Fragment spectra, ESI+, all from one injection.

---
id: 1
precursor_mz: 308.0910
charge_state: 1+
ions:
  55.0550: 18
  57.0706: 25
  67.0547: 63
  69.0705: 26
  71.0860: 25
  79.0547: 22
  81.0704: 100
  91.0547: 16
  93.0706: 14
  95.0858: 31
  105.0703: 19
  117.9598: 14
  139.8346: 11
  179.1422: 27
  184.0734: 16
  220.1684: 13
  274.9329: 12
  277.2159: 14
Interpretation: Candidate ion formulas, none certain: C18H14NO4+ (score 0.60, explains 73%); C10H18N3O6S+ (score 0.17, explains 78%). Assuming C18H14NO4+: assigned ions: 105.0703 C8H9+, 91.0547 C7H7+, 79.0547 C6H7+, 67.0547 C5H7+, 55.0550 C4H7+. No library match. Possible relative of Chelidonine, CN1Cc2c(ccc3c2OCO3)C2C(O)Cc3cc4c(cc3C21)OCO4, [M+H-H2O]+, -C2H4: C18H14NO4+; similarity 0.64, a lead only. Eluted at 7.9 min.

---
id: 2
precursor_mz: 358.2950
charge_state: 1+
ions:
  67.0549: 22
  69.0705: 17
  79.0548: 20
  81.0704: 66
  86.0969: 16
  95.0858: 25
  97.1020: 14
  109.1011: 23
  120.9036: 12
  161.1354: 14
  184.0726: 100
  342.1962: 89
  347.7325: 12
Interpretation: Small ions: 97.1020 C7H13+, 95.0858 C7H11+, 86.0969 C5H12N+, 81.0704 C6H9+, 79.0548 C6H7+, 69.0705 C5H9+, 67.0549 C5H7+. Formula: undetermined. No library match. Eluted at 7.9 min.

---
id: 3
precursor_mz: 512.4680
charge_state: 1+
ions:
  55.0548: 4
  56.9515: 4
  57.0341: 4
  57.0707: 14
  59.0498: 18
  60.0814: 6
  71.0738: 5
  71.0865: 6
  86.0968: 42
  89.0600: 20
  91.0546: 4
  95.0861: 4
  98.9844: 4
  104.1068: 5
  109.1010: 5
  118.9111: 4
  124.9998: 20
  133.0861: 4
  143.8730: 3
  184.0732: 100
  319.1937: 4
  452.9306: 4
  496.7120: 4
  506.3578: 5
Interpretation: Small ions: 89.0600 C4H9O2+, 86.0968 C5H12N+, 71.0865 C5H11+, 60.0814 C3H10N+, 59.0498 C3H7O+, 57.0707 C4H9+. Commonly read as 89.0600 (polyethylene glycol unit), though other structures fit. Formula: undetermined. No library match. Eluted at 8.0 min.

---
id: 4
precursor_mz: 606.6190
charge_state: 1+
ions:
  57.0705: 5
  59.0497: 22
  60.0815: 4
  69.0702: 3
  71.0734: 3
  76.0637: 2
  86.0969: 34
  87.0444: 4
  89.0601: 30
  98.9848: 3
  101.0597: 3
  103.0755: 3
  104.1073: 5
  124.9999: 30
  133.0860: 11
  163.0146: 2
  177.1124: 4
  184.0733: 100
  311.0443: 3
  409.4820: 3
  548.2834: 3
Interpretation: Small ions: 89.0601 C4H9O2+, 86.0969 C5H12N+, 59.0497 C3H7O+. Commonly read as 89.0601 (polyethylene glycol unit), though other structures fit. Formula: undetermined. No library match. Eluted at 8.0 min.

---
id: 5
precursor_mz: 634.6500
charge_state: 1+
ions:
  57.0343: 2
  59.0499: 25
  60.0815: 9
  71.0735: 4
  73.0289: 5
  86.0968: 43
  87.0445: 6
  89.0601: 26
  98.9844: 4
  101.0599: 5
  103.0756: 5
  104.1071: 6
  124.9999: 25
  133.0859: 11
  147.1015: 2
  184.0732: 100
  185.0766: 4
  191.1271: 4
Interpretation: Small ions: 104.1071 C5H14NO+, 89.0601 C4H9O2+, 87.0445 C4H7O2+, 86.0968 C5H12N+, 73.0289 C3H5O2+, 60.0815 C3H10N+, 59.0499 C3H7O+. Commonly read as 89.0601 (polyethylene glycol unit), though other structures fit. Formula: undetermined. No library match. Eluted at 8.0 min.

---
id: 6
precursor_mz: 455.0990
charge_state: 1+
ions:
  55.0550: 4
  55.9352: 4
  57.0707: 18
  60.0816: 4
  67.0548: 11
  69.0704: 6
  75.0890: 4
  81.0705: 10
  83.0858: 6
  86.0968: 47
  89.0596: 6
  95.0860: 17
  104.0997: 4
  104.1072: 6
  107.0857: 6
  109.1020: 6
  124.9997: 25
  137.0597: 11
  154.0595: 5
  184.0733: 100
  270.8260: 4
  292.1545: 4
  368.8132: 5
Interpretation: Small ions: 109.1020 C8H13+, 107.0857 C8H11+, 104.1072 C5H14NO+, 95.0860 C7H11+, 89.0596 C4H9O2+, 86.0968 C5H12N+, 83.0858 C6H11+, 81.0705 C6H9+, 69.0704 C5H9+, 67.0548 C5H7+, 57.0707 C4H9+. Formula: undetermined. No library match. Eluted at 8.0 min.

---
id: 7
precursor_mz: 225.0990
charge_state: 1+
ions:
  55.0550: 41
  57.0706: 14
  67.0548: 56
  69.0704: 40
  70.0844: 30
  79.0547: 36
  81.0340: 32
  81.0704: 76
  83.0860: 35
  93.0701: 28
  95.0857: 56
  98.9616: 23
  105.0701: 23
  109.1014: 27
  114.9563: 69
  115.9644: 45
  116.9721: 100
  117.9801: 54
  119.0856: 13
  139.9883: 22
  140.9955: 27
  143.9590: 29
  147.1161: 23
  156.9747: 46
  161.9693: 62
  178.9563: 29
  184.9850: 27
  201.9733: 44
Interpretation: Reads as inorganic or metal-containing ion. A better scan would help confirm this. (p = 0.78). Eluted at 8.0 min.

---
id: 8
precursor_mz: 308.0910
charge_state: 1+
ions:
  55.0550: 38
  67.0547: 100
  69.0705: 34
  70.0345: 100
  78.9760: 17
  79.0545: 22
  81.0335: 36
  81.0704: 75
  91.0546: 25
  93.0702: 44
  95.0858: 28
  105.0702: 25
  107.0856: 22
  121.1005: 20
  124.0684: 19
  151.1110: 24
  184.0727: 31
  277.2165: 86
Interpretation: Small ions: 107.0856 C8H11+, 105.0702 C8H9+, 95.0858 C7H11+, 93.0702 C7H9+, 91.0546 C7H7+, 81.0704 C6H9+, 79.0545 C6H7+, 69.0705 C5H9+, 67.0547 C5H7+, 55.0550 C4H7+. Commonly read as 91.0546 (benzyl or tropylium), though other structures fit. Formula: undetermined. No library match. Eluted at 8.0 min.

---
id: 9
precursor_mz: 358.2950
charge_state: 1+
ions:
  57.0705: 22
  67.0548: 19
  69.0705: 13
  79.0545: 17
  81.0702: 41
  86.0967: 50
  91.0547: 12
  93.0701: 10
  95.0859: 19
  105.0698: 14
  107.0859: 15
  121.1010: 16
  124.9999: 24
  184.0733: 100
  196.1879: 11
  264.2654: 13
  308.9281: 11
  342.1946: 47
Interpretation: Small ions: 107.0859 C8H11+, 95.0859 C7H11+, 93.0701 C7H9+, 91.0547 C7H7+, 86.0967 C5H12N+, 81.0702 C6H9+, 79.0545 C6H7+, 69.0705 C5H9+, 67.0548 C5H7+, 57.0705 C4H9+. Formula: undetermined. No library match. Eluted at 8.0 min.

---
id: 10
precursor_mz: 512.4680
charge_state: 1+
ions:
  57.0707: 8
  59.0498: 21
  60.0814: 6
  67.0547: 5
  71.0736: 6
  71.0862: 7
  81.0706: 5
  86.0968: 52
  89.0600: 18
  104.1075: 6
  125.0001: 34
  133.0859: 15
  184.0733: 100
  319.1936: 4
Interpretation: Small ions: 104.1075 C5H14NO+, 89.0600 C4H9O2+, 86.0968 C5H12N+, 81.0706 C6H9+, 71.0862 C5H11+, 60.0814 C3H10N+, 59.0498 C3H7O+, 57.0707 C4H9+. Commonly read as 89.0600 (polyethylene glycol unit), though other structures fit. Formula: undetermined. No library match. Eluted at 8.0 min.

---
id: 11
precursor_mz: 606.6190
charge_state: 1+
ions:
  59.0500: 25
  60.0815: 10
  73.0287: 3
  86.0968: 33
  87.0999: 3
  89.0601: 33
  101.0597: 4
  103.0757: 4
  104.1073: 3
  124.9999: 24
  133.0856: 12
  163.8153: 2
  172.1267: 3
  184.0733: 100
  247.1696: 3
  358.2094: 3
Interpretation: Small ions: 89.0601 C4H9O2+, 86.0968 C5H12N+, 60.0815 C3H10N+, 59.0500 C3H7O+. Commonly read as 89.0601 (polyethylene glycol unit), though other structures fit. Formula: undetermined. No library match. Eluted at 8.0 min.

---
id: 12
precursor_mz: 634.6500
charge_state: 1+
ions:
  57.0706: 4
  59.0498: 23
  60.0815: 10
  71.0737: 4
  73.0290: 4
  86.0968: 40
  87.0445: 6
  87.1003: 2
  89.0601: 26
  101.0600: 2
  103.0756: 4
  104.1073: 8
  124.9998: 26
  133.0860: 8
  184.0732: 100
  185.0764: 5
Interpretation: Small ions: 104.1073 C5H14NO+, 89.0601 C4H9O2+, 87.0445 C4H7O2+, 86.0968 C5H12N+, 60.0815 C3H10N+, 59.0498 C3H7O+. Commonly read as 89.0601 (polyethylene glycol unit), though other structures fit. Formula: undetermined. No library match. Eluted at 8.0 min.

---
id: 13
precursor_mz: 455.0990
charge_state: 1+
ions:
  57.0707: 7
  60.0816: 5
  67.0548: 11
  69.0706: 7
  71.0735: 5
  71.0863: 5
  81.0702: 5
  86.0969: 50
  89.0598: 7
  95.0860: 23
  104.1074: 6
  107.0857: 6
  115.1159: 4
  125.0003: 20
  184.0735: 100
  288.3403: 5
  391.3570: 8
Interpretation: Small ions: 107.0857 C8H11+, 104.1074 C5H14NO+, 95.0860 C7H11+, 89.0598 C4H9O2+, 86.0969 C5H12N+, 81.0702 C6H9+, 69.0706 C5H9+, 67.0548 C5H7+, 57.0707 C4H9+. Formula: undetermined. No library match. Eluted at 8.0 min.

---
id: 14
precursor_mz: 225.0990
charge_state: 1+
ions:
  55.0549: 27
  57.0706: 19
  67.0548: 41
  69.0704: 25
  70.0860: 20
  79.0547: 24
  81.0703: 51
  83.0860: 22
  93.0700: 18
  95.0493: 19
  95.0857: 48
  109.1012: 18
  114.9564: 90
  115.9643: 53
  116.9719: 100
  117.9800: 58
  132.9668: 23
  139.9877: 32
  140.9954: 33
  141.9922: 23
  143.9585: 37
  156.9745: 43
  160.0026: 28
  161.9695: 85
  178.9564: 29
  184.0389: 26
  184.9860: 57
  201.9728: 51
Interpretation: Reads as inorganic or metal-containing ion. A better scan would help confirm this. (p = 0.78). Eluted at 8.0 min.

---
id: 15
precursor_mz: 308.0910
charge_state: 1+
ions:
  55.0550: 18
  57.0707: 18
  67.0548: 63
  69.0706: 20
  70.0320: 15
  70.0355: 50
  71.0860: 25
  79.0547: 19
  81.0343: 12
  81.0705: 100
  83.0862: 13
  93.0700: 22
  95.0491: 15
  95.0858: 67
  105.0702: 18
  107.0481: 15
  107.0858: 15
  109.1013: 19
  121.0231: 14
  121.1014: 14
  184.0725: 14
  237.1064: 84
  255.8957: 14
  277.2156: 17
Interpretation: Small ions: 121.1014 C9H13+, 109.1013 C8H13+, 107.0858 C8H11+, 105.0702 C8H9+, 95.0858 C7H11+, 93.0700 C7H9+, 83.0862 C6H11+, 81.0705 C6H9+, 79.0547 C6H7+, 71.0860 C5H11+, 69.0706 C5H9+, 67.0548 C5H7+, 57.0707 C4H9+, 55.0550 C4H7+. Formula: undetermined. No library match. Eluted at 8.0 min.

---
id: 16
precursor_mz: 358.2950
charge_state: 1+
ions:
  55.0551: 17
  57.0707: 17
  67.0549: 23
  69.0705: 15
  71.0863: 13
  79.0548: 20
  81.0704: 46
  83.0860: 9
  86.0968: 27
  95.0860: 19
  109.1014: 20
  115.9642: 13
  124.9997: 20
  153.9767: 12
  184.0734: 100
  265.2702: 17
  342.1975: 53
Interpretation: Small ions: 109.1014 C8H13+, 95.0860 C7H11+, 86.0968 C5H12N+, 83.0860 C6H11+, 81.0704 C6H9+, 79.0548 C6H7+, 71.0863 C5H11+, 69.0705 C5H9+, 67.0549 C5H7+, 57.0707 C4H9+, 55.0551 C4H7+. Formula: undetermined. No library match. Eluted at 8.0 min.

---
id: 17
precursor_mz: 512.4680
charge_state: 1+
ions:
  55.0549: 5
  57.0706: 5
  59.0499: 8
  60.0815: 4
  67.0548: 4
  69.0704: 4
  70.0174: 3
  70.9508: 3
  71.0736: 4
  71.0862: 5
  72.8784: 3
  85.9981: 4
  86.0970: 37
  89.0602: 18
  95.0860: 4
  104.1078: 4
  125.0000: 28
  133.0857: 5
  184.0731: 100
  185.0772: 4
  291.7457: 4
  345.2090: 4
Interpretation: Small ions: 89.0602 C4H9O2+, 86.0970 C5H12N+, 59.0499 C3H7O+. Commonly read as 89.0602 (polyethylene glycol unit), though other structures fit. Formula: undetermined. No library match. Eluted at 8.0 min.

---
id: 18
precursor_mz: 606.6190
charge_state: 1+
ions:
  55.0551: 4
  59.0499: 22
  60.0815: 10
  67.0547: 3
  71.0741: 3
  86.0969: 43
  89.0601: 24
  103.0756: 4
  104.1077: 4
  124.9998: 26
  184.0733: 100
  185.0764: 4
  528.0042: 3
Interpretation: Small ions: 89.0601 C4H9O2+, 86.0969 C5H12N+, 60.0815 C3H10N+, 59.0499 C3H7O+. Commonly read as 89.0601 (polyethylene glycol unit), though other structures fit. Formula: undetermined. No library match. Eluted at 8.0 min.

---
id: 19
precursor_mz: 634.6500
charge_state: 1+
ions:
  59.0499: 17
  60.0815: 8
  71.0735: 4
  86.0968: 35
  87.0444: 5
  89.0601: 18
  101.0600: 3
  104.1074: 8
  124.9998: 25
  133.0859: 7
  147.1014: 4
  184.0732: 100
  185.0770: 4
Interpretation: Small ions: 104.1074 C5H14NO+, 89.0601 C4H9O2+, 86.0968 C5H12N+, 60.0815 C3H10N+, 59.0499 C3H7O+. Commonly read as 89.0601 (polyethylene glycol unit), though other structures fit. Formula: undetermined. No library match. Eluted at 8.0 min.

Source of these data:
Organism: Papio
MS platform: Q Exactive
Preparation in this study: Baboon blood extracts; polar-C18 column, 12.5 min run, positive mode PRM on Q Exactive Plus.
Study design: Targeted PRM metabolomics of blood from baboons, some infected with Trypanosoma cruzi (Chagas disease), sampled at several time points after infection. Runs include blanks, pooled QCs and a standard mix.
Material: blood
Method: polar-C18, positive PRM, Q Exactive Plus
Data set: Massive UTEP BB Pos PRM 04192019
